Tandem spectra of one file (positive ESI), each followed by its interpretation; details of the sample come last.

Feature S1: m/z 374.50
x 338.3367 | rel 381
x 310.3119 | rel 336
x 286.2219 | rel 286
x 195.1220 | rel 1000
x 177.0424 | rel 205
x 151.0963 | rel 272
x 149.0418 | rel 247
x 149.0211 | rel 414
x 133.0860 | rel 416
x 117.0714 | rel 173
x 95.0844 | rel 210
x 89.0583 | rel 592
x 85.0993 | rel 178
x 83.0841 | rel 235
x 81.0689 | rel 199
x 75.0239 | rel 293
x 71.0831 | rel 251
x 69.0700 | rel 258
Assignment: Fragments with one fitting formula: 151.0963 C6H15O4+, 133.0860 C6H13O3+, 69.0700 C5H9+. It comes off at 12.2 min.

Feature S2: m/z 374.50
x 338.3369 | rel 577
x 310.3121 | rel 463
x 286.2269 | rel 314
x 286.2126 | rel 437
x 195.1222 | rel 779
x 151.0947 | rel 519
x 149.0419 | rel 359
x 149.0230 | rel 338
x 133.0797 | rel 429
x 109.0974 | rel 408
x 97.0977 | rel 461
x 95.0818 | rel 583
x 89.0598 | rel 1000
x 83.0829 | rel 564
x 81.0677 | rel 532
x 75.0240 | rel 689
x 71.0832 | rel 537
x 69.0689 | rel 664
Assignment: Fragments with one fitting formula: 149.0230 C8H5O3+, 89.0598 C4H9O2+. It comes off at 12.2 min.

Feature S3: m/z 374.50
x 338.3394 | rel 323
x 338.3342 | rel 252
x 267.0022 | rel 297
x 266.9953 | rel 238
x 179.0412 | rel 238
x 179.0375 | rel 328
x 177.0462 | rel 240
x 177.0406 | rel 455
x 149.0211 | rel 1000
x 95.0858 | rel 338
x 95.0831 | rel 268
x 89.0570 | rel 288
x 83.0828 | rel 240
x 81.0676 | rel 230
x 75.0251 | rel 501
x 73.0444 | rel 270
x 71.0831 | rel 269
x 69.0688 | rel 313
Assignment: Fragments with one fitting formula: 95.0858 C7H11+. It comes off at 12.2 min.

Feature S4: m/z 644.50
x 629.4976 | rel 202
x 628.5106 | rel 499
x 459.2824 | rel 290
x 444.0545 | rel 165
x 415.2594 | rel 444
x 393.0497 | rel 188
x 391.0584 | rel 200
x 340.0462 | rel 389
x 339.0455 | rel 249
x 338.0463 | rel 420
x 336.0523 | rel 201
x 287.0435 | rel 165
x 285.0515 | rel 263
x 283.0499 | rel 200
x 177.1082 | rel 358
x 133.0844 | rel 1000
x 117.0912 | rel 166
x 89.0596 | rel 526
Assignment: Fragments with one fitting formula: 117.0912 C6H13O2+, 89.0596 C4H9O2+. It comes off at 12.2 min.

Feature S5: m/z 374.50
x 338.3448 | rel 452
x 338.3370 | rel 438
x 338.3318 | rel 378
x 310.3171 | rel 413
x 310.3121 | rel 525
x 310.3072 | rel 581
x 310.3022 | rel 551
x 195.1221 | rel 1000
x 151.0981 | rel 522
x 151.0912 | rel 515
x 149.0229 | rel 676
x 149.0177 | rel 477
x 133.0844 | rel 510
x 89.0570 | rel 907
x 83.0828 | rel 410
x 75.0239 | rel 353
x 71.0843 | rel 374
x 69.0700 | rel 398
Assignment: Fragments with one fitting formula: 151.0981 C7H11N4+, 69.0700 C5H9+. It comes off at 12.2 min.

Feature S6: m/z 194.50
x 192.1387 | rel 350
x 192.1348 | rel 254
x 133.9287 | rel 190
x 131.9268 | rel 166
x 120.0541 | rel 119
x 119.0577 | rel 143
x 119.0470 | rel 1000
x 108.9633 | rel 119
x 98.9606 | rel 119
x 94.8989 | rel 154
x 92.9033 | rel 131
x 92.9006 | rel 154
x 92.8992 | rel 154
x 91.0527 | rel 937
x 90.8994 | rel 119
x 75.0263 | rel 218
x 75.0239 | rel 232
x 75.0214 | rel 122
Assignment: No annotation. It comes off at 12.2 min.

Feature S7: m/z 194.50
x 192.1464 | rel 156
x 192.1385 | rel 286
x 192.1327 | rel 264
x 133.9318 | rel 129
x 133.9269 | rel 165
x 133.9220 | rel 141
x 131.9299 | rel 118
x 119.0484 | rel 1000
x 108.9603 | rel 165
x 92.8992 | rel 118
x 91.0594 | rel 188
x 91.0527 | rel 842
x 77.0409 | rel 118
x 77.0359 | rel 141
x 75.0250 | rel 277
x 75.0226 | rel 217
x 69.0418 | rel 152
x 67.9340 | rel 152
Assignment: Unassigned. It comes off at 12.2 min.

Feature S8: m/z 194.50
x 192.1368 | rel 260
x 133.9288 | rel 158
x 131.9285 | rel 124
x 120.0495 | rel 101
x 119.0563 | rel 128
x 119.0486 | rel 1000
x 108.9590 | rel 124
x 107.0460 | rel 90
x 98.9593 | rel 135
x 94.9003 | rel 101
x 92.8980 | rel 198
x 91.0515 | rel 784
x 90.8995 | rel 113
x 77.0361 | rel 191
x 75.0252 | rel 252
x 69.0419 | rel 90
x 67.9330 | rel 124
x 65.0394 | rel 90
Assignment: Unknown. It comes off at 12.2 min.

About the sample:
Species named by the depositors: Water
Sample: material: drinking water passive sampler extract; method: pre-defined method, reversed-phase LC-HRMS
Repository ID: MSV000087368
